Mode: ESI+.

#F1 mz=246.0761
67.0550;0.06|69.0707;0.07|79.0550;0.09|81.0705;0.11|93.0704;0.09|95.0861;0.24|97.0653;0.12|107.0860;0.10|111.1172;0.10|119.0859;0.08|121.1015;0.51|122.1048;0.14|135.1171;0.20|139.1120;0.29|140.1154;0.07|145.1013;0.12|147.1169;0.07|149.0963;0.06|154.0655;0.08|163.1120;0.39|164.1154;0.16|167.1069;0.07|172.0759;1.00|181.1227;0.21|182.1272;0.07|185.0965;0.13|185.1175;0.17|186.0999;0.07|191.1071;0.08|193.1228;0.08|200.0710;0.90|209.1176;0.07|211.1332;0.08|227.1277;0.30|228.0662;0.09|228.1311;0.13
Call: Neutral losses: CH2O2 to 200.0710, C2H2O3 to 172.0759. Fragment formulas: 228.0662 C13H10NO3+, 200.0710 C12H10NO2+, 172.0759 C11H10NO+. Ion C13H12NO4+, likely [M+H]+ of C13H11NO4; structure open. RT = 11.2 min

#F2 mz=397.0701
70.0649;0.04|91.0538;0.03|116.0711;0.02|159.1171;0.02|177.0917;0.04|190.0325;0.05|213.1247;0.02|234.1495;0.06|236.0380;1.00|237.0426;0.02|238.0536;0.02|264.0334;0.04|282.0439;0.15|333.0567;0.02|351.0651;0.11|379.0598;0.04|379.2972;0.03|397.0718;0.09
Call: Neutral losses: CH2O2 to 351.0651. Formula candidates: C16H17N2O8S+ 0.88. If right, neutral C16H16N2O8S, [M+H]+. RT = 11.3 min

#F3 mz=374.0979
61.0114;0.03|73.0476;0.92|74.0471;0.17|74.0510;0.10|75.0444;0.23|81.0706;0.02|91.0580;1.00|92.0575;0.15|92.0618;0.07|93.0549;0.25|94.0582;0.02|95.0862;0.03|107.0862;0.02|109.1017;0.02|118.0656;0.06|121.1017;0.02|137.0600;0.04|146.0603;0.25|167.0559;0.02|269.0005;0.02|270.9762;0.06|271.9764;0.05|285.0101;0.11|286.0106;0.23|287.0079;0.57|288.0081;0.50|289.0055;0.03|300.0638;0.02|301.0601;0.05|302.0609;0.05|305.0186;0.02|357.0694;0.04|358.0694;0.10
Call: Fragments with one fitting formula: 118.0656 C8H8N+, 93.0549 C3H9O3+, 75.0444 C3H7O2+. RT = 11.4 min

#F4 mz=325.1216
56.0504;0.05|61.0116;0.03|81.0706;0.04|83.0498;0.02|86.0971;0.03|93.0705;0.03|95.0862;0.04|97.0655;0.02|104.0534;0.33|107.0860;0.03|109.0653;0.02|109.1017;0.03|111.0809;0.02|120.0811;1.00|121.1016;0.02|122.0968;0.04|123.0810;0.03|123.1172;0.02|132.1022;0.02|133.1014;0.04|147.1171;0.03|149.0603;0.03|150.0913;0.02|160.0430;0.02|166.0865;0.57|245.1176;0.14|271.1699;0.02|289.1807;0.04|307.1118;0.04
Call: Tentatively N-formylmethionylphenylalanine, CSCCC(NC=O)C(=O)NC(Cc1ccccc1)C(=O)O or a related isomer (C15H20N2O4S, [M+H]+). Class: Carboxylic acids and derivatives. RT = 11.4 min.
Ranked candidates for C15H20N2O4S [M+H]+: N-formylmethionylphenylalanine, CSCCC(NC=O)C(=O)NC(Cc1ccccc1)C(=O)O, p=0.42; other, p=0.58

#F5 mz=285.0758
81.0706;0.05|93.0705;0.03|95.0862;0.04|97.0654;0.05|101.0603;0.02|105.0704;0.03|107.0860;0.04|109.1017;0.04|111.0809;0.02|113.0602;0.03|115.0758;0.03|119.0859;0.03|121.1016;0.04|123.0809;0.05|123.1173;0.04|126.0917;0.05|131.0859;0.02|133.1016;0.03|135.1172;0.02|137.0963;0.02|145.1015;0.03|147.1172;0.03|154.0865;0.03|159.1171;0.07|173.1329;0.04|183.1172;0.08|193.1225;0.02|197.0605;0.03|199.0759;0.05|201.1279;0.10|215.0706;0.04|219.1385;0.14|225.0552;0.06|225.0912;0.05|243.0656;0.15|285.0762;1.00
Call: Neutral losses: C2H2O to 243.0656, C2H4O2 to 225.0552, C3H2O3 to 199.0759. Tentative composition C16H13O5+. RT = 11.7 min

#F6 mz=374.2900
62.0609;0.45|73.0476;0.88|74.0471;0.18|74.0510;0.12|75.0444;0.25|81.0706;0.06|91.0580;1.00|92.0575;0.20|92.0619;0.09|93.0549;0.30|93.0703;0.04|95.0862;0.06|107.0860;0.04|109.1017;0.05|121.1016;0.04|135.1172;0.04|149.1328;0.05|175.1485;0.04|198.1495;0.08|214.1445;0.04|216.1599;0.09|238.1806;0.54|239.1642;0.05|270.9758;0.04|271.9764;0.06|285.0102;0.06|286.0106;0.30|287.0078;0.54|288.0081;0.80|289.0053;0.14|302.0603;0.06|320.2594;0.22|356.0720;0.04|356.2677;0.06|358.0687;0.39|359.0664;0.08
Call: Neutral losses: 3 H2O to 320.2594. Ion formula C20H40NO5+; adduct and structure open. A better scan would help confirm this. Much of the strong signal is not assigned to this ion. RT = 11.7 min

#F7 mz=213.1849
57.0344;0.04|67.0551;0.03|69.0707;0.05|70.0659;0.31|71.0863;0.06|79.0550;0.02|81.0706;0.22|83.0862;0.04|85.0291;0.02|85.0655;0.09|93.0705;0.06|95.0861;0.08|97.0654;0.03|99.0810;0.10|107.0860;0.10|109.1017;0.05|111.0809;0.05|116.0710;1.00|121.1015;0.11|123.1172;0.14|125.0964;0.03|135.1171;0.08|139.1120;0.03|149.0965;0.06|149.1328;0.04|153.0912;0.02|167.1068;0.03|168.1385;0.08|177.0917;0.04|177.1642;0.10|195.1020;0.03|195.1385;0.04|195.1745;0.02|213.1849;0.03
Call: Fragments with one fitting formula: 123.1172 C9H15+, 99.0810 C6H11O+, 81.0706 C6H9+. RT = 11.9 min

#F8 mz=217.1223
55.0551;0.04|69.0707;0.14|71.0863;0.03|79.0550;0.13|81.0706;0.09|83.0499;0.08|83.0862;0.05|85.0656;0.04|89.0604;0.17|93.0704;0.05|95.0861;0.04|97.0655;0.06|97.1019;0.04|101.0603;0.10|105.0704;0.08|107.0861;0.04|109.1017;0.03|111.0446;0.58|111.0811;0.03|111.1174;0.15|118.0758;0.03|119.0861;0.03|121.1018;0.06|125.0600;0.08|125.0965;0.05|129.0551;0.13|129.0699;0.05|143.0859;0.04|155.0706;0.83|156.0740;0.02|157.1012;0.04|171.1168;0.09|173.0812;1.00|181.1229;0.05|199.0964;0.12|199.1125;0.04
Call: Main product ions: 171.1168 C13H15+, 111.0446 C6H7O2+, 101.0603 C5H9O2+, 81.0706 C6H9+, 79.0550 C6H7+, 69.0707 C5H9+. Ion formula C14H17O2+; adduct and structure open. Much of the strong signal is not assigned to this ion. RT = 12.0 min

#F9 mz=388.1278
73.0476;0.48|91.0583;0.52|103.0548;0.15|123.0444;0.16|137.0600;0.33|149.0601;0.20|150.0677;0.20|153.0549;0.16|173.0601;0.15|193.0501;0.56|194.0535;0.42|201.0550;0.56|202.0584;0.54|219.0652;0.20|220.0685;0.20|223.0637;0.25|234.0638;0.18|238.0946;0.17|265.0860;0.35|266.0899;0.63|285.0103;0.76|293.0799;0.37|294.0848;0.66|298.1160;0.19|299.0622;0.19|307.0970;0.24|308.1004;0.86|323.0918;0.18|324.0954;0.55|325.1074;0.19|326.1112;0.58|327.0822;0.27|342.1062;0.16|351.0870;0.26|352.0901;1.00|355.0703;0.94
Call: Fragments with one fitting formula: 103.0548 C8H7+. RT = 12.0 min

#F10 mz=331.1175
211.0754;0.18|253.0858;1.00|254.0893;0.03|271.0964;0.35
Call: Neutral losses: C2H4O2 to 271.0964. Ion C18H19O6+, likely [M+H]+ of C18H18O6; structure open. RT = 12.0 min

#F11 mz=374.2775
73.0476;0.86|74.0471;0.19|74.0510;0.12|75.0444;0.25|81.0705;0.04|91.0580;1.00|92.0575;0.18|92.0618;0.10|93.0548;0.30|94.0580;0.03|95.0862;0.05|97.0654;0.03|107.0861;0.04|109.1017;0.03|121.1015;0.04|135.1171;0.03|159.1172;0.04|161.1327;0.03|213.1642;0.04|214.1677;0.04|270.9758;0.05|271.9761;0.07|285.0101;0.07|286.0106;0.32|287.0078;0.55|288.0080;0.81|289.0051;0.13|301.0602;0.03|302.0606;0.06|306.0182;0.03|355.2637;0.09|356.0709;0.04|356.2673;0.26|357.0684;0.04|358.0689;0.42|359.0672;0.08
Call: Neutral losses: H2O to 356.2673. Ion formula C24H37O3+; adduct and structure open. What was isolated is the M+1 isotope of that ion. RT = 12.3 min

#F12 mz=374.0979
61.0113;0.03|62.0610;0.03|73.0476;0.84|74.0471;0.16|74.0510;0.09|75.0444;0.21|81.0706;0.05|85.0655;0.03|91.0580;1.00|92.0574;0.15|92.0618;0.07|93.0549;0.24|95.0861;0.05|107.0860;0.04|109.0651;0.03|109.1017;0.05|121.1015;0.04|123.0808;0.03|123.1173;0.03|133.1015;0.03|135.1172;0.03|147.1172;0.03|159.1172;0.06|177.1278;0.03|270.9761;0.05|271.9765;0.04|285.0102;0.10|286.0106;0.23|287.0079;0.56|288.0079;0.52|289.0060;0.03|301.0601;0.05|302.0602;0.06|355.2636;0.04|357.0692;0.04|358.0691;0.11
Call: Fragments with one fitting formula: 159.1172 C12H15+, 93.0549 C3H9O3+, 75.0444 C3H7O2+. RT = 12.4 min

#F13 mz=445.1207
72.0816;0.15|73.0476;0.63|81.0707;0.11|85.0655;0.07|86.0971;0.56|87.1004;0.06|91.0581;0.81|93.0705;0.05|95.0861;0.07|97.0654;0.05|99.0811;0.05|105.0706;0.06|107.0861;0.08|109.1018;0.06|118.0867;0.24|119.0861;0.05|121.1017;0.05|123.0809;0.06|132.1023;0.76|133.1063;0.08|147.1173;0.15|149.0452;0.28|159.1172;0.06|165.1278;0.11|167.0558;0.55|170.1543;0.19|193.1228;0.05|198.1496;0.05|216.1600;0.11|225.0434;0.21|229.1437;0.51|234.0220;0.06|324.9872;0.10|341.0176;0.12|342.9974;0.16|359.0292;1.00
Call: Fragment formulas: 229.1437 C12H21O4+, 149.0452 C5H9O5+, 132.1023 C6H14NO2+, 118.0867 C5H12NO2+, 91.0581 C4H11S+, 86.0971 C5H12N+. Tentative composition C20H26KN2O5S+. Class: Carboxylic acids and derivatives. RT = 12.7 min

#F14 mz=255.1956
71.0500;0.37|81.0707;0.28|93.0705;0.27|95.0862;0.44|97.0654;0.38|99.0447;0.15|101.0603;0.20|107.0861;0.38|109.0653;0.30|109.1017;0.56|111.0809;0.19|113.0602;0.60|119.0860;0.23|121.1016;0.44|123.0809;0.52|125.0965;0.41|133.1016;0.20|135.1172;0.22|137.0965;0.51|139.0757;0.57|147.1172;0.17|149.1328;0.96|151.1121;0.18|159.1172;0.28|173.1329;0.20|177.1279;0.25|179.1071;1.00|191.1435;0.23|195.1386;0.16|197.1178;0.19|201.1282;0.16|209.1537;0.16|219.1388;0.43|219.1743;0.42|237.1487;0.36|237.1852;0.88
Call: Neutral losses: H2O to 237.1852, 2 H2O to 219.1743, C2H6O to 209.1537. Ion C15H27O3+, likely [M+H]+ of C15H26O3; structure open. RT = 12.7 min

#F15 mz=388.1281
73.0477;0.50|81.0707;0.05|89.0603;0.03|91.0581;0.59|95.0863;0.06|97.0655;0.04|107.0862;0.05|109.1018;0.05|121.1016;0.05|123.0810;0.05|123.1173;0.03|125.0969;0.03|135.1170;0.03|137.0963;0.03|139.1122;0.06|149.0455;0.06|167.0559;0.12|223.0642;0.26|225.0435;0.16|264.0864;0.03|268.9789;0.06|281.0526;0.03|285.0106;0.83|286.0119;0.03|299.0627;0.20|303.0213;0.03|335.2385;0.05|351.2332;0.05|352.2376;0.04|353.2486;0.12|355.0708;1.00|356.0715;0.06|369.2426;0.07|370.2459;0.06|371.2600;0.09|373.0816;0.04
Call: Likely siloxane background ion. RT = 12.8 min

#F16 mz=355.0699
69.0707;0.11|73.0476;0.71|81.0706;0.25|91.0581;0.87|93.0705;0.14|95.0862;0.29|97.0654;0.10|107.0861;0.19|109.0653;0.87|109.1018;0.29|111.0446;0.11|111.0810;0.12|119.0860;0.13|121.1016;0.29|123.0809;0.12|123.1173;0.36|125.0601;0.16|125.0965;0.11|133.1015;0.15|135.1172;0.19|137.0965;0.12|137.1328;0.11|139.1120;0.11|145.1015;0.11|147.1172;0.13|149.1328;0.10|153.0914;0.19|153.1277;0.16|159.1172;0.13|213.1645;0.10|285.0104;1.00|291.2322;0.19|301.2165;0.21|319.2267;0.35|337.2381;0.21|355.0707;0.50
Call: Fragments with one fitting formula: 123.1173 C9H15+, 109.1018 C8H13+, 109.0653 C7H9O+. RT = 12.9 min

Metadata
Organism or sample type: Mus musculus
Acquired on: Q-Exactive
Study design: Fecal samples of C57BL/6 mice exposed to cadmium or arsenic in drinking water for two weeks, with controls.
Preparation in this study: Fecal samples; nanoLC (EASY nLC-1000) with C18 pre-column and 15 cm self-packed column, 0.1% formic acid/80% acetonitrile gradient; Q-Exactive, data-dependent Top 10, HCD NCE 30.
Sample metadata: material: feces; method: nanoLC Q-Exactive positive DDA; time: 2 weeks exposure; strain: C57BL/6; medium: drinking water
Title: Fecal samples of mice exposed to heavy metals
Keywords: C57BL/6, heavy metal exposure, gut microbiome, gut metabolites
